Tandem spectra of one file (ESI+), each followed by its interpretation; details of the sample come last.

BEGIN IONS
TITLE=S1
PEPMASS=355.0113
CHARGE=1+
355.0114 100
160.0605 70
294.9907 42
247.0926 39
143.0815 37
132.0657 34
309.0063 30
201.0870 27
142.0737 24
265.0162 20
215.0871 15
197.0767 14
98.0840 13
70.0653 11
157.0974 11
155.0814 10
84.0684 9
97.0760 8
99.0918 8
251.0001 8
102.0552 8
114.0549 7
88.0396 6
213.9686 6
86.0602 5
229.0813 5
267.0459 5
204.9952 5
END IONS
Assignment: Precursor loses CH2O2 to 309.0063, C2H4O2 to 294.9907. By mass alone: 143.0815 C6H11N2O2+, 132.0657 C5H10NO3+, 114.0549 C5H8NO2+, 102.0552 C4H8NO2+, 99.0918 C5H11N2+, 97.0760 C5H9N2+, 88.0396 C3H6NO2+, 86.0602 C4H8NO+, 70.0653 C4H8N+. RT 4.2 min. Energy setting: 35.

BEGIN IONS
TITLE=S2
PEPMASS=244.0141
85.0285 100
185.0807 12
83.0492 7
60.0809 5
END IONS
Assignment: Reads as iron adduct ion (FeC7H12N2O4+). A better scan would help confirm this. Confidence 0.75. The spectrum may be mixed. RT 4.2 min. Energy setting: 35.

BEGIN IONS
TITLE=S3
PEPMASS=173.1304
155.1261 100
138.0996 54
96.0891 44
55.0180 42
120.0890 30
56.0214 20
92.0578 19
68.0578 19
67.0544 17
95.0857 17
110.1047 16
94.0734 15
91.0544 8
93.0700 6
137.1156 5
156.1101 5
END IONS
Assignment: By mass alone: 95.0857 C7H11+, 93.0700 C7H9+, 67.0544 C5H7+, 55.0180 C3H3O+. The spectrum may be mixed. RT 4.3 min. Energy setting: 35.

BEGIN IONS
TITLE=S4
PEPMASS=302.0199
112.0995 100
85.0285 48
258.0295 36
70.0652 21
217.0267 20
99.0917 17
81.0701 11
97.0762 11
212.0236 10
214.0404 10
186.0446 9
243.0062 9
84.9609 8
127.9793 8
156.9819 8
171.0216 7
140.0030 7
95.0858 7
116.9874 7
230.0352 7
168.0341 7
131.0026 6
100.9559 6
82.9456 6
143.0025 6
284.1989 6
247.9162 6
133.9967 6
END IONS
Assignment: Precursor loses CO2 to 258.0295. By mass alone: 99.0917 C5H11N2+, 97.0762 C5H9N2+, 95.0858 C7H11+, 85.0285 C4H5O2+, 81.0701 C6H9+, 70.0652 C4H8N+. RT 4.3 min. Energy setting: 35.

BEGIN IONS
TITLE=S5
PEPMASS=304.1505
85.0285 100 C4H5O2+
86.0965 70 C5H12N+
143.0702 43 C7H11O3+
132.1018 38 C6H14NO2+
125.0596 33 C7H9O2+
145.0607 24 C5H9N2O3+
173.0556 18 C6H9N2O4+
143.1178 18 C7H15N2O+
70.0288 17 C3H4NO+
240.1340 16 C11H18N3O3+ (CH2O2 + H2O lost)
60.0809 14 C3H10N+
245.1019 14 C11H17O6+ (CH5N3 lost)
127.0502 13 C5H7N2O2+
69.0700 11 C5H9+
97.0648 8 C6H9O+
161.0808 7 C7H13O4+
99.0554 7 C4H7N2O+
189.1233 7 C8H17N2O3+
227.0914 6 C11H15O5+ (CH7N3O lost)
74.0237 6 C2H4NO2+
144.1019 5 C7H14NO2+
79.0545 5 C6H7+
84.0445 4 C4H6NO+
END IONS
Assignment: Ion formula probably C12H22N3O6+. The call may need more than this one scan. Confidence 0.78. RT 4.3 min. Energy setting: 35.

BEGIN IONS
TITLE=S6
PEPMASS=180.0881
180.0879 100 C7H10N5O+ precursor
110.0350 43 C4H4N3O+ (C3H6N2 lost)
91.0544 22
153.0405 20
137.0822 14 C6H9N4+ (HNCO lost)
55.0292 11 C2H3N2+
67.0293 8 C3H3N2+
71.0606 8 C3H7N2+
134.0965 6
69.8930 5
128.0456 5
84.9598 5
78.9837 5
134.0199 5
51.8952 4
143.9320 4
69.0450 4 C3H5N2+
END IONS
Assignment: Likely formula C7H9N5O ([M+H]+, ion C7H10N5O+). Confidence 0.85. RT 4.3 min. Energy setting: 35.
Structure candidates for C7H9N5O [M+H]+, most likely first: CN(C)c1nc2nc[nH]c2c(=O)[nH]1 (0.30) | other (0.70)

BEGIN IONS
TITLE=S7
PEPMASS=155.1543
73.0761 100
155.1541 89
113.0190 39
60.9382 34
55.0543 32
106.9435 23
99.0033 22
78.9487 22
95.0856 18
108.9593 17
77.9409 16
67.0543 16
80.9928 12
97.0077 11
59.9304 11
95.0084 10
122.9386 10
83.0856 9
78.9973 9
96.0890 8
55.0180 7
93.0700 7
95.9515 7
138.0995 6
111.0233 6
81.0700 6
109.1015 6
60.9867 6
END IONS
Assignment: Ion formula probably C9H19N2+. RT 4.3 min. Energy setting: 35.

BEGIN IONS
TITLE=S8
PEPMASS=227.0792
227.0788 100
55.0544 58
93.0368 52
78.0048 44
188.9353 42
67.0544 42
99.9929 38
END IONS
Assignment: The ion is C11H12N2NaO2+. Another ion of the same compound would help confirm this. RT 4.3 min. Energy setting: 35.

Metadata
Acquired on: Thermo Orbitrap ID-X tribrid
Sample: run type: pooled QC; material: Blood (plasma); chromatography: Reversed phase; Thermo Accucore C18 (100 2.1mm, 2.6um)
Title: Metabolomics of COVID patients
